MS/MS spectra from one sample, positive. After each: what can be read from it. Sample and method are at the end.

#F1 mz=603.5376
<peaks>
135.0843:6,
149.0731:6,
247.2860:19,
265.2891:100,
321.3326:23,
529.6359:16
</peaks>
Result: Tentative composition C39H71O4+. This scan alone may not settle the call. Eluted at 17.1 min.

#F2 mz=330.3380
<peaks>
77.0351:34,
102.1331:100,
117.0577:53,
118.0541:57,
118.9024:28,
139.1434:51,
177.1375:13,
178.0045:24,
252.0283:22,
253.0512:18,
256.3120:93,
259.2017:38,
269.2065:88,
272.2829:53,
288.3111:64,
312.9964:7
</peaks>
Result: Tentative composition C20H44NO2+. Some main peaks are unassigned, so the spectrum may be mixed. Eluted at 17.1 min.

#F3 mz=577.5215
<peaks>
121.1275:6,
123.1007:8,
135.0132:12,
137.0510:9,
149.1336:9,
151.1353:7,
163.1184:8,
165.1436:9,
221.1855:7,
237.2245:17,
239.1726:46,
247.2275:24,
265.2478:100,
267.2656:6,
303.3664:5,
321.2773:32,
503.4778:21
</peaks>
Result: Tentative composition C37H69O4+. Some main peaks are unassigned, so the spectrum may be mixed. Eluted at 17.2 min.

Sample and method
Source: Homo sapiens
Acquired on: LTQ Orbitrap Velos
Treatment: viral protein orf7a plasmid
Time: 48 h
Strain: HEK293T
Material: cells
Study: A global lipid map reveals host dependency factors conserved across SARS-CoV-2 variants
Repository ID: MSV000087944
